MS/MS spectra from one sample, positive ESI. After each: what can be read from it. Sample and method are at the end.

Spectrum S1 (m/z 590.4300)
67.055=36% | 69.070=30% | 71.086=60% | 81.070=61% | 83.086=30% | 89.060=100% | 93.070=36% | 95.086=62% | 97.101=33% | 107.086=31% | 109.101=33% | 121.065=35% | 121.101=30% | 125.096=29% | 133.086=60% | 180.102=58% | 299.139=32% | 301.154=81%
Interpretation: Small ions: 121.101 C9H13+, 109.101 C8H13+, 107.086 C8H11+, 97.101 C7H13+, 95.086 C7H11+, 93.070 C7H9+, 89.060 C4H9O2+, 83.086 C6H11+, 81.070 C6H9+, 71.086 C5H11+, 69.070 C5H9+, 67.055 C5H7+. Possible markers: 89.060 (polyethylene glycol unit). tR 5.4 min.

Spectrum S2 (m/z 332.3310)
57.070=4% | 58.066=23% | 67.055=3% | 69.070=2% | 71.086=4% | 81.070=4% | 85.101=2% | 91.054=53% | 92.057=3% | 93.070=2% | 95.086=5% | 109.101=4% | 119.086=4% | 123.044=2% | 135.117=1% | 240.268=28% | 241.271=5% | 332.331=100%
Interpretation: [M]+ of C23H42N; probably Benzyl-dimethyl-tetradecylammonium, CCCCCCCCCCCCCC[N+](C)(C)Cc1ccccc1 or a near isomer. Class: Benzene and substituted derivatives. tR 5.3 min.
Assigned peaks: 57.070 C4H9+; 58.066 C3H8N+; 67.055 C5H7+; 69.070 C5H9+; 71.086 C5H11+; 81.070 C6H9+; 85.101 C6H13+; 91.054 C7H7+; 95.086 C7H11+; 109.101 C8H13+; 119.086 C9H11+; 240.268 C16H34N+ (loss of C7H8); 332.331 precursor
Structure candidates for C23H42N [M]+, most likely first: Benzyl-dimethyl-tetradecylammonium, CCCCCCCCCCCCCC[N+](C)(C)Cc1ccccc1 (0.79); none of these (0.21)

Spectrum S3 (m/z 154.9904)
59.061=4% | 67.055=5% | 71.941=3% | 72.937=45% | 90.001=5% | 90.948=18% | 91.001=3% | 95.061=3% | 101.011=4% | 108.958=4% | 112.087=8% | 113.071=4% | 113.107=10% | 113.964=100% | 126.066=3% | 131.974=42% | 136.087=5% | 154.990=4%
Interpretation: Reads as inorganic or metal-containing ion. tR 5.3 min.

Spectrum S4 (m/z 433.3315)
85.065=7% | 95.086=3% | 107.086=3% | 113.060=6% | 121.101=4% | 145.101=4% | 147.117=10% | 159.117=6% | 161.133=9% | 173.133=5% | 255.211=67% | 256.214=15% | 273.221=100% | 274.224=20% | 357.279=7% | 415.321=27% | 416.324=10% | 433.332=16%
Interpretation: [M+H]+ of C27H44O4; a weak lead is Barbourgenin, CC1C2C(CC3C4CCC5CC(O)CCC5(C)C4CCC32C)OC12CCC(CO)CO2 or something close to it. tR 5.4 min.
Assigned peaks: 85.065 C5H9O+; 113.060 C6H9O2+; 145.101 C11H13+; 147.117 C11H15+; 159.117 C12H15+; 161.133 C12H17+; 173.133 C13H17+; 255.211 C19H27+ (loss of C8H18O4); 273.221 C19H29O+ (loss of C8H16O3); 357.279 C24H37O2+ (loss of C3H8O2); 415.321 C27H43O3+ (loss of H2O); 433.332 precursor

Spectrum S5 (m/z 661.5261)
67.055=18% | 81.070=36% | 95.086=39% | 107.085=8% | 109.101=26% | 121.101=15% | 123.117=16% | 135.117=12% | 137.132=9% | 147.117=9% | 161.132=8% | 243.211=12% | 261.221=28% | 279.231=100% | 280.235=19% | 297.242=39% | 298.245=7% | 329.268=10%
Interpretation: Tentative formulas, best first: C37H73O9+, score 0.55. Top candidate: [M+H]+ of C37H72O9. Under C37H73O9+: main product ions: 329.268 C19H37O4+, 297.242 C18H33O3+, 279.231 C18H31O2+, 261.221 C18H29O+, 243.211 C18H27+, 161.132 C12H17+, 147.117 C11H15+, 137.132 C10H17+, 135.117 C10H15+, 123.117 C9H15+, 121.101 C9H13+, 109.101 C8H13+, 107.085 C8H11+, 95.086 C7H11+, 81.070 C6H9+, 67.055 C5H7+. tR 5.2 min.

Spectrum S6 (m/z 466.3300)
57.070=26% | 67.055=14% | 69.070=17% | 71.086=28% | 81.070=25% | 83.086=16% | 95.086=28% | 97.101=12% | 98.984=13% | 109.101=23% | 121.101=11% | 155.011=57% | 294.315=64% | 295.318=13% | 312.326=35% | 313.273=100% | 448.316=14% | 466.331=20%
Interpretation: Likely formula C23H48NO6P ([M+H]+, ion C23H49NO6P+). Class: Glycerophospholipids. tR 5.5 min.
Assigned peaks: 57.070 C4H9+; 67.055 C5H7+; 69.070 C5H9+; 71.086 C5H11+; 81.070 C6H9+; 83.086 C6H11+; 95.086 C7H11+; 97.101 C7H13+; 98.984 H4O4P+; 109.101 C8H13+; 121.101 C9H13+; 155.011 C3H8O5P+; 294.315 C20H40N+ (loss of C3H9O6P); 312.326 C20H42NO+ (loss of C3H7O5P); 313.273 C19H37O3+ (loss of C4H12NO3P); 448.316 C23H47NO5P+ (loss of H2O); 466.331 precursor

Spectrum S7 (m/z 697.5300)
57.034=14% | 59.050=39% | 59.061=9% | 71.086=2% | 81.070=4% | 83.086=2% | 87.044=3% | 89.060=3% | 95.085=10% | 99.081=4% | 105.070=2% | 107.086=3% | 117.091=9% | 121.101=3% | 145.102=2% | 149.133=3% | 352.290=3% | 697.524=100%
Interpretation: Small ions: 149.133 C11H17+, 145.102 C11H13+, 121.101 C9H13+, 107.086 C8H11+, 105.070 C8H9+, 95.085 C7H11+, 89.060 C4H9O2+, 87.044 C4H7O2+, 83.086 C6H11+, 81.070 C6H9+, 71.086 C5H11+, 59.061 C2H7N2+, 59.050 C3H7O+, 57.034 C3H5O+. tR 5.4 min.

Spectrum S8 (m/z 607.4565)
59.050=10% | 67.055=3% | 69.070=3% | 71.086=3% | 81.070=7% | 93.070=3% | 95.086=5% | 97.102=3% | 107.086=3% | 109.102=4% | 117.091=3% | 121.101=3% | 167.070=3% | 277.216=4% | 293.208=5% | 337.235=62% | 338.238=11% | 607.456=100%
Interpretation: Best ion formula, uncertain: C34H64NaO7+. tR 5.4 min.
Assigned peaks: 59.050 C3H7O+; 67.055 C5H7+; 69.070 C5H9+; 71.086 C5H11+; 81.070 C6H9+; 93.070 C7H9+; 95.086 C7H11+; 97.102 C7H13+; 107.086 C8H11+; 109.102 C8H13+; 117.091 C6H13O2+; 121.101 C9H13+; 167.070 C9H11O3+; 277.216 C18H29O2+; 293.208 C16H30NaO3+; 337.235 C18H34NaO4+; 607.456 precursor

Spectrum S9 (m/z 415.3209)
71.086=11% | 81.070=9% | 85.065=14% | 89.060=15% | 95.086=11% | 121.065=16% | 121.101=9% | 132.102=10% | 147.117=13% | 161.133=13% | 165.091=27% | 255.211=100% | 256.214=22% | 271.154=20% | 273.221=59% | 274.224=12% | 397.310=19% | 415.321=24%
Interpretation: Likely formula C27H42O3 ([M+H]+, ion C27H43O3+). tR 5.4 min.
Assigned peaks: 71.086 C5H11+; 81.070 C6H9+; 85.065 C5H9O+; 95.086 C7H11+; 121.065 C8H9O+; 121.101 C9H13+; 147.117 C11H15+; 161.133 C12H17+; 165.091 C10H13O2+; 255.211 C19H27+ (loss of C8H16O3); 273.221 C19H29O+ (loss of C8H14O2); 397.310 C27H41O2+ (loss of H2O); 415.321 precursor

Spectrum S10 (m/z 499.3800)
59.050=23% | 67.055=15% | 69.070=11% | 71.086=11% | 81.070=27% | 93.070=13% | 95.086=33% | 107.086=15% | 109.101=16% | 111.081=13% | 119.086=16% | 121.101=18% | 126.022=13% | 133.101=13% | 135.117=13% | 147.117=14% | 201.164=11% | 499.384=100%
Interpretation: Small ions: 147.117 C11H15+, 135.117 C10H15+, 133.101 C10H13+, 121.101 C9H13+, 119.086 C9H11+, 109.101 C8H13+, 107.086 C8H11+, 95.086 C7H11+, 93.070 C7H9+, 81.070 C6H9+, 71.086 C5H11+, 69.070 C5H9+, 67.055 C5H7+, 59.050 C3H7O+. tR 5.2 min.

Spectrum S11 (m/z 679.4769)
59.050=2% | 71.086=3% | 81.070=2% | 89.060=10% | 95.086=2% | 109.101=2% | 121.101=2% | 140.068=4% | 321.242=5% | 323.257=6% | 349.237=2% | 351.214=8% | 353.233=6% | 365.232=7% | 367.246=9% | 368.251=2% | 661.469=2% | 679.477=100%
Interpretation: Best ion formula, uncertain: C37H68NaO9+. tR 5.4 min.
Assigned peaks: 59.050 C3H7O+; 71.086 C5H11+; 81.070 C6H9+; 95.086 C7H11+; 109.101 C8H13+; 121.101 C9H13+; 353.233 C20H33O5+; 661.469 C37H66NaO8+ (loss of H2O); 679.477 precursor

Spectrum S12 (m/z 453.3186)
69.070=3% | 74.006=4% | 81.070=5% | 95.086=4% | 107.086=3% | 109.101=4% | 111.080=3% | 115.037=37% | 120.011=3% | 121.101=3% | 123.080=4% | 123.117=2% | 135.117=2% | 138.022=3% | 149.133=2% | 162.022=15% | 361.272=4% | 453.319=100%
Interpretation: Best ion formula, uncertain: C24H46NaO6+. tR 5.3 min.
Assigned peaks: 69.070 C5H9+; 81.070 C6H9+; 95.086 C7H11+; 107.086 C8H11+; 109.101 C8H13+; 111.080 C7H11O+; 115.037 C3H8NaO3+; 121.101 C9H13+; 123.080 C8H11O+; 123.117 C9H15+; 135.117 C10H15+; 149.133 C11H17+; 453.319 precursor

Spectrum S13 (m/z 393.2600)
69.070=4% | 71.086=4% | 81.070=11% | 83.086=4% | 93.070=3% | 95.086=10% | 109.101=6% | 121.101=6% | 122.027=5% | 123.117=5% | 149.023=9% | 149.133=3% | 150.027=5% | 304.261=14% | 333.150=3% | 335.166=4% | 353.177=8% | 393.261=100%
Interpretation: Best ion formula, uncertain: C21H38NaO5+. This ion alone may not settle the call. tR 5.2 min.
Assigned peaks: 69.070 C5H9+; 71.086 C5H11+; 81.070 C6H9+; 83.086 C6H11+; 93.070 C7H9+; 95.086 C7H11+; 109.101 C8H13+; 121.101 C9H13+; 123.117 C9H15+; 149.133 C11H17+; 393.261 precursor

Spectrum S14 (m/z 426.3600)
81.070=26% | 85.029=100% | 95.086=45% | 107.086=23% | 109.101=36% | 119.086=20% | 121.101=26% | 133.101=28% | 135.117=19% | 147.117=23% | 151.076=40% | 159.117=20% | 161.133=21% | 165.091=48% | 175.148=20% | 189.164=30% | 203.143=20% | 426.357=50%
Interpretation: Best ion formula, uncertain: C25H48NO4+. Class: Fatty Acyls. A better scan would help confirm this. tR 5.4 min.
Assigned peaks: 81.070 C6H9+; 85.029 C4H5O2+; 95.086 C7H11+; 107.086 C8H11+; 109.101 C8H13+; 119.086 C9H11+; 121.101 C9H13+; 133.101 C10H13+; 135.117 C10H15+; 147.117 C11H15+; 151.076 C9H11O2+; 159.117 C12H15+; 161.133 C12H17+; 165.091 C10H13O2+; 175.148 C13H19+; 189.164 C14H21+; 203.143 C14H19O+; 426.357 precursor

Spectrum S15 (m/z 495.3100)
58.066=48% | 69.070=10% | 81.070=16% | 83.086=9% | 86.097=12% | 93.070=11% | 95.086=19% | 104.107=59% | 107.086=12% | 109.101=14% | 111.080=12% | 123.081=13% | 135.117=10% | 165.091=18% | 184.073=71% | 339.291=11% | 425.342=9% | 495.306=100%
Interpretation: Small ions: 135.117 C10H15+, 109.101 C8H13+, 107.086 C8H11+, 104.107 C5H14NO+, 95.086 C7H11+, 93.070 C7H9+, 86.097 C5H12N+, 83.086 C6H11+, 81.070 C6H9+, 69.070 C5H9+, 58.066 C3H8N+. Possible markers: 104.107 (choline). tR 5.2 min.

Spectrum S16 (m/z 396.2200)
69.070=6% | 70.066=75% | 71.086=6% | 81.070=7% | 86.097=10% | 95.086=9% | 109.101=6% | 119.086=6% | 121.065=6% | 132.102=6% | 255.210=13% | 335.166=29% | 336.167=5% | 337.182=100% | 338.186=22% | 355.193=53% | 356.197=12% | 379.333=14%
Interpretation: Tentative formulas, best first: C21H34NO4S+, score 0.78. Top candidate: [M+H]+ of C21H33NO4S. Under C21H34NO4S+: assigned ions: 355.193 C19H31O4S+, 337.182 C19H29O3S+, 335.166 C19H27O3S+, 255.210 C19H27+, 132.102 C6H14NO2+, 121.065 C8H9O+, 119.086 C9H11+, 109.101 C8H13+, 95.086 C7H11+, 86.097 C5H12N+, 81.070 C6H9+, 71.086 C5H11+, 70.066 C4H8N+, 69.070 C5H9+. tR 5.4 min.

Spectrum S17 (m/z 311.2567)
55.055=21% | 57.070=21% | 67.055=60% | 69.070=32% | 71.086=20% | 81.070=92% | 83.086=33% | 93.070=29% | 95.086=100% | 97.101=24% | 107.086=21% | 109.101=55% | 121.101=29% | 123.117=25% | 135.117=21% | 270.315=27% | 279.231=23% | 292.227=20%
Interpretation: Best ion formula, uncertain: C19H35O3+. A better scan would help confirm this. tR 5.2 min.
Assigned peaks: 55.055 C4H7+; 57.070 C4H9+; 67.055 C5H7+; 69.070 C5H9+; 71.086 C5H11+; 81.070 C6H9+; 83.086 C6H11+; 93.070 C7H9+; 95.086 C7H11+; 97.101 C7H13+; 107.086 C8H11+; 109.101 C8H13+; 121.101 C9H13+ (loss of C10H22O3); 123.117 C9H15+ (loss of C10H20O3); 135.117 C10H15+ (loss of C9H20O3); 279.231 C18H31O2+ (loss of CH4O)

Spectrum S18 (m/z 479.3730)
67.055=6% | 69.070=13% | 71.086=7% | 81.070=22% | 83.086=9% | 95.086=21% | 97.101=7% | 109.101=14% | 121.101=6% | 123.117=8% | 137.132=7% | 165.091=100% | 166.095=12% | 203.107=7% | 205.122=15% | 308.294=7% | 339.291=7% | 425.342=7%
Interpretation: [M+H]+ of C29H50O5; a weak lead is Cc1c(C)c2c(c(C)c1O)CCC(C)(CCCC(C)CCCC(C)(O)CCC(O)C(C)(C)O)O2 or something close to it. Class: Prenol lipids. tR 5.3 min.
Assigned peaks: 67.055 C5H7+; 69.070 C5H9+; 71.086 C5H11+; 81.070 C6H9+; 83.086 C6H11+; 95.086 C7H11+; 97.101 C7H13+; 109.101 C8H13+; 121.101 C9H13+; 123.117 C9H15+; 137.132 C10H17+; 165.091 C10H13O2+; 203.107 C13H15O2+; 205.122 C13H17O2+; 339.291 C21H39O3+ (loss of C8H12O2); 425.342 C29H45O2+ (loss of 3 H2O)
Structure candidates for C29H50O5 [M+H]+, most likely first: Cc1c(C)c2c(c(C)c1O)CCC(C)(CCCC(C)CCCC(C)(O)CCC(O)C(C)(C)O)O2 (0.12); CCC(O)C(O)CCC(C)(O)CCCC(C)CCCC1(C)CCc2c(C)c(O)c(C)c(C)c2O1 (0.06); Cc1c(C)c2c(c(C)c1O)CCC(C)(CCCC(CO)CCCC(CO)CCCC(C)CO)O2 (0.04); none of these (0.78)

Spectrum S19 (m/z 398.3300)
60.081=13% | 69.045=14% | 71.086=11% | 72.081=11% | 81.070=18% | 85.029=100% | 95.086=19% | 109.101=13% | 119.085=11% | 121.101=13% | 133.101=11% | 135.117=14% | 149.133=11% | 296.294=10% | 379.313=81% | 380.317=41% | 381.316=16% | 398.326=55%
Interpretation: Best ion formula, uncertain: C23H44NO4+. tR 5.2 min.
Assigned peaks: 60.081 C3H10N+; 71.086 C5H11+; 72.081 C4H10N+; 81.070 C6H9+; 85.029 C4H5O2+; 95.086 C7H11+; 109.101 C8H13+; 119.085 C9H11+; 121.101 C9H13+; 133.101 C10H13+; 135.117 C10H15+; 149.133 C11H17+; 296.294 C19H38NO+ (loss of C4H6O3); 380.317 C23H42NO3+ (loss of H2O); 398.326 precursor

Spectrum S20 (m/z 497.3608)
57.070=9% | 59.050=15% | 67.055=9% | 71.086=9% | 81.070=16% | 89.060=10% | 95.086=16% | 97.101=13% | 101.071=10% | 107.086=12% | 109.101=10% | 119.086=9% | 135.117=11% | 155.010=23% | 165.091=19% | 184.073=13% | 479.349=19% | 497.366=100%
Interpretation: Precursor loses H2O to 479.349. Small ions: 135.117 C10H15+, 119.086 C9H11+, 109.101 C8H13+, 107.086 C8H11+, 101.071 C4H9N2O+, 97.101 C7H13+, 95.086 C7H11+, 89.060 C4H9O2+, 81.070 C6H9+, 71.086 C5H11+, 67.055 C5H7+, 59.050 C3H7O+, 57.070 C4H9+. Possible markers: 89.060 (polyethylene glycol unit). tR 5.4 min.

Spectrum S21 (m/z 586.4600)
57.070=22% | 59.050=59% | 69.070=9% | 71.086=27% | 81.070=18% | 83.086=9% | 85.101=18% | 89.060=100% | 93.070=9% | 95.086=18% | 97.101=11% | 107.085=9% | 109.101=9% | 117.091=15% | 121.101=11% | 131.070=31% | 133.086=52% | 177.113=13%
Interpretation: Small ions: 121.101 C9H13+, 109.101 C8H13+, 107.085 C8H11+, 97.101 C7H13+, 95.086 C7H11+, 93.070 C7H9+, 89.060 C4H9O2+, 85.101 C6H13+, 83.086 C6H11+, 81.070 C6H9+, 71.086 C5H11+, 69.070 C5H9+, 59.050 C3H7O+, 57.070 C4H9+. Possible markers: 89.060 (polyethylene glycol unit). tR 5.3 min.

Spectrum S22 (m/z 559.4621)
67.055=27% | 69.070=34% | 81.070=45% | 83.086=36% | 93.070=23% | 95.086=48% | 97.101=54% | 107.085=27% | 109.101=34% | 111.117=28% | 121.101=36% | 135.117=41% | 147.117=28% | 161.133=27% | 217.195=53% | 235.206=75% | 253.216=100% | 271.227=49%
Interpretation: Small ions: 161.133 C12H17+, 147.117 C11H15+, 135.117 C10H15+, 121.101 C9H13+, 111.117 C8H15+, 109.101 C8H13+, 107.085 C8H11+, 97.101 C7H13+, 95.086 C7H11+, 93.070 C7H9+, 83.086 C6H11+, 81.070 C6H9+, 69.070 C5H9+, 67.055 C5H7+. tR 5.2 min.

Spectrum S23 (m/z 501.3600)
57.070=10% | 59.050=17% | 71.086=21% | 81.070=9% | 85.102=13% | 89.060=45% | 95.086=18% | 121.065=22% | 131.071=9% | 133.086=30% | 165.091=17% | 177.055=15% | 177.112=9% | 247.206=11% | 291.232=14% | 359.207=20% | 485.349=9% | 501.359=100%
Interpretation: Best ion formula, uncertain: C31H49O5+. A better scan would help confirm this. tR 5.4 min.
Assigned peaks: 57.070 C4H9+; 59.050 C3H7O+; 71.086 C5H11+; 81.070 C6H9+; 85.102 C6H13+; 95.086 C7H11+; 121.065 C8H9O+; 131.071 C6H11O3+; 165.091 C10H13O2+; 177.055 C10H9O3+; 247.206 C17H27O+; 291.232 C19H31O2+; 501.359 precursor

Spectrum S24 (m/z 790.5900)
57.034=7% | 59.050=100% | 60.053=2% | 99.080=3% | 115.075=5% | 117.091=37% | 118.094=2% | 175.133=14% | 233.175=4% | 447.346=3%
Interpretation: Likely CC(O)COC(C)COC(C)COC(C)COC(C)COC(C)COC(C)COC(C)COC(C)COC(C)COC(C)COC(C)COC(C)CO (C39H80O14, [M+NH4]+). Class: Organooxygen compounds. tR 5.2 min.
Assigned peaks: 57.034 C3H5O+; 59.050 C3H7O+; 115.075 C6H11O2+; 117.091 C6H13O2+; 175.133 C9H19O3+
Structure candidates for C39H80O14 [M+NH4]+, most likely first: CC(O)COC(C)COC(C)COC(C)COC(C)COC(C)COC(C)COC(C)COC(C)COC(C)COC(C)COC(C)COC(C)CO (0.77); none of these (0.23)

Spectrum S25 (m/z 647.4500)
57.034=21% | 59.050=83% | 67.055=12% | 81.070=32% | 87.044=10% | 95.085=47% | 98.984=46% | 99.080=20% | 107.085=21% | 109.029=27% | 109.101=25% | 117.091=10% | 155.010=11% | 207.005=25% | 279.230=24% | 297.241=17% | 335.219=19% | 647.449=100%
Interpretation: Best ion formula, uncertain: C36H64NaO8+. A better scan would help confirm this. tR 5.3 min.
Assigned peaks: 57.034 C3H5O+; 59.050 C3H7O+; 67.055 C5H7+; 81.070 C6H9+; 87.044 C4H7O2+; 95.085 C7H11+; 99.080 C6H11O+; 107.085 C8H11+; 109.029 C6H5O2+; 109.101 C8H13+; 117.091 C6H13O2+; 279.230 C16H32NaO2+; 335.219 C18H32NaO4+; 647.449 precursor

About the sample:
Species: Mus musculus
Instrument: Q Exactive
Study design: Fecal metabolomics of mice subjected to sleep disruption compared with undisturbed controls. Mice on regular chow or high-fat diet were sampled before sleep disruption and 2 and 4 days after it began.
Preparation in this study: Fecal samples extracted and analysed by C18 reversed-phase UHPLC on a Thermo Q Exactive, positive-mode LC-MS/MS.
Treatment: sleep disruption
Medium: regular chow diet
Latitude and longitude as deposited: 42.06 N, 87.67 W
Material: feces
Time: day 2 of sleep disruption
Method: C18 RP UHPLC, Q Exactive, positive mode
Strain: C57BL/6N
Project: ONR MouseStudy
